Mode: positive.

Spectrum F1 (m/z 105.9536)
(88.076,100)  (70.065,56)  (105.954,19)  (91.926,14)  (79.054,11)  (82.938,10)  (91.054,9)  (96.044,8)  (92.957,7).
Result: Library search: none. No formula scored well. Eluted at 849 s.

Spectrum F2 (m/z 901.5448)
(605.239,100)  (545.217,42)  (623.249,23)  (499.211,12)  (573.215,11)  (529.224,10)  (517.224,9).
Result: Main product ions: 623.249 C35H35N4O7+, 605.239 C35H33N4O6+, 545.217 C33H29N4O4+. Likely formula C55H72N4O7 ([M+H]+, ion C55H73N4O7+). Confidence 0.87. Eluted at 851 s.
Structure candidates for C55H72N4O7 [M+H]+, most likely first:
  C=Cc1c(C)c2cc3nc(c4c5[nH]c(cc6nc(cc1[nH]2)C(C=O)=C6CC)c(C)c5C(=O)C4(O)C(=O)OC)C(CCC(=O)OCC=C(C)CCCC(C)CCCC(C)CCCC(C)C)C3C 0.30
  C=Cc1c(C)c2cc3nc(c4c5[nH]c(cc6nc(cc1[nH]2)C(C=O)=C6CC)c(C)c5C(=O)C4C(=O)OC)C(CCC(=O)OCC=C(C)CCCC(C)CCCC(C)CCCC(C)C)C3(C)O (in silico) 0.03
  none of these 0.67

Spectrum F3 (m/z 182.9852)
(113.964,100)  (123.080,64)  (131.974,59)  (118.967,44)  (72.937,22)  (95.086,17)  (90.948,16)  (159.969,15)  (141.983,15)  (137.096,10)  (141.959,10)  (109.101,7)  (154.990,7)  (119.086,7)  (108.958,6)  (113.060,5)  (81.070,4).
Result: Likely inorganic or metal-containing ion. Confidence 0.80. Eluted at 852 s.

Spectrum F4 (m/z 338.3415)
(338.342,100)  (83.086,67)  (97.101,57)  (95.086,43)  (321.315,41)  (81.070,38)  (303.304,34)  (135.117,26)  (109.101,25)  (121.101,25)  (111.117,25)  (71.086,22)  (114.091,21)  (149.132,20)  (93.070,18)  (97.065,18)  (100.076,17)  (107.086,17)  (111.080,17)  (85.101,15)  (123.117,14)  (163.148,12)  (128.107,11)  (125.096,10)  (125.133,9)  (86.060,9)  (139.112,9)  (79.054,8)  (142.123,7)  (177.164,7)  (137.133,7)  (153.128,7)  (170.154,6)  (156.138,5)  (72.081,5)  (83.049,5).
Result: Assigned ions: 321.315 C22H41O+, 97.101 C7H13+, 95.086 C7H11+, 83.086 C6H11+. Likely formula C22H43NO ([M+H]+, ion C22H44NO+). Likely class: Fatty Acyls. Confidence 0.98. Eluted at 860 s.

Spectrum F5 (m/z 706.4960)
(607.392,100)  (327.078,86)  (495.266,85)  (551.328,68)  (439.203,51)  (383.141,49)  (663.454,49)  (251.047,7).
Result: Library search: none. Formula candidates: C44H69NO4P+, score 0.14. Eluted at 868 s.

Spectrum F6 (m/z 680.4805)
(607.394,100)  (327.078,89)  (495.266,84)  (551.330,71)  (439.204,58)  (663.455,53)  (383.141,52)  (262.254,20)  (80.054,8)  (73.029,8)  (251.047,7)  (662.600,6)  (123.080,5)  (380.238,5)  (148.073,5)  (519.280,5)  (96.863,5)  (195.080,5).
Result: Tentative composition C42H67NO4P+. Confidence 0.70. Eluted at 869 s.

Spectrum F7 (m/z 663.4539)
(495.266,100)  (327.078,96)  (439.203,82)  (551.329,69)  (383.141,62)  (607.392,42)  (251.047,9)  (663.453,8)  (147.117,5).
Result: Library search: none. Formula candidates: C42H64O4P+, score 0.74. The first would be C42H63O4P as [M+H]+. Assuming C42H64O4P+: fragments: 495.266 C30H40O4P+, 439.203 C26H32O4P+, 327.078 C18H16O4P+. Neutral losses: C4H8 to 607.392. Eluted at 874 s.

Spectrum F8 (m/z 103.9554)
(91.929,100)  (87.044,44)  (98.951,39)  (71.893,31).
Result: Likely inorganic or metal-containing ion. Confidence 0.65. Eluted at 893 s.

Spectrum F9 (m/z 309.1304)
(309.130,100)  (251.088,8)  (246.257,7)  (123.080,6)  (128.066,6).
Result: Composition C14H22NaO6+; not identified further. This scan alone may not settle the call. Eluted at 895 s.

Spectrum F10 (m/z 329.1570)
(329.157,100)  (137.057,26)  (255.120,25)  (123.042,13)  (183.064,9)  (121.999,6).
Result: Peaks explained: 255.120 C11H20NaO5+, 183.064 C7H12NaO4+, 137.057 C6H10NaO2+, 123.042 C5H8NaO2+. Tentative composition C14H26NaO7+. Confidence 0.83. Eluted at 895 s.

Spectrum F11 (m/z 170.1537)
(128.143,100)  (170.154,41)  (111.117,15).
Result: Fragment formulas: 128.143 C8H18N+, 111.117 C8H15+. Likely formula C10H19NO ([M+H]+, ion C10H20NO+). Confidence 0.92. Eluted at 901 s.

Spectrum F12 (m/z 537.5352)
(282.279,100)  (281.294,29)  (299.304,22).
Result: Fragment formulas: 282.279 C18H36NO+, 281.294 C18H37N2+. Likely N-[2-(hexadecanoylamino)ethyl]hexadecanamide, CCCCCCCCCCCCCCCC(=O)NCCNC(=O)CCCCCCCCCCCCCCC or a close isomer (C34H68N2O2, [M+H]+). Likely class: Fatty Acyls. Confidence 0.72. Eluted at 902 s.
Structure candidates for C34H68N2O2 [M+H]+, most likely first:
  N-[2-(hexadecanoylamino)ethyl]hexadecanamide, CCCCCCCCCCCCCCCC(=O)NCCNC(=O)CCCCCCCCCCCCCCC 0.72
  2-hexyl-N-[2-(2-hexyldecanoylamino)ethyl]decanamide, CCCCCCCCC(CCCCCC)C(=O)NCCNC(=O)C(CCCCCC)CCCCCCCC 0.04
  none of these 0.24

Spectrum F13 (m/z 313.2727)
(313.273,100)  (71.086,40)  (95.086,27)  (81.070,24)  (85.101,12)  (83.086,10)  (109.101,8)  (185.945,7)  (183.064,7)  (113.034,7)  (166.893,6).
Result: Fragments: 95.086 C7H11+, 85.101 C6H13+, 81.070 C6H9+, 71.086 C5H11+. Likely the lipid MG 16:0 (C19H38O4, [M+H-H2O]+). Confidence 0.75. Eluted at 904 s.

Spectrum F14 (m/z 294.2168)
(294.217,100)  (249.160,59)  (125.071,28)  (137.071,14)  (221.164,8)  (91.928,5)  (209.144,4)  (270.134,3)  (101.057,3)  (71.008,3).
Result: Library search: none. No formula scored well. Neutral losses: C2H7N to 249.160. Fragments with one fitting formula: 137.071 C7H9N2O+, 125.071 C6H9N2O+. Eluted at 909 s.

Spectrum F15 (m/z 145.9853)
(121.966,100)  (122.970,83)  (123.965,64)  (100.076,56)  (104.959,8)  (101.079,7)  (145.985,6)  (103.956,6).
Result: Likely inorganic or metal-containing ion. Confidence 0.80. Eluted at 912 s.

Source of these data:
Mass spectrometer: Q Exactive
Study design: Untargeted LC-MS profiling of tomato (Solanum lycopersicum) tissues, seedlings, soil and endophytic fungi (Ampelomyces, Penicillium). The design compares plant parts and seedling stages.
This injection: method: Scherzo column, positive ESI, Q Exactive; run type: blank
Dataset: Tomato Endophyte Positive Mode
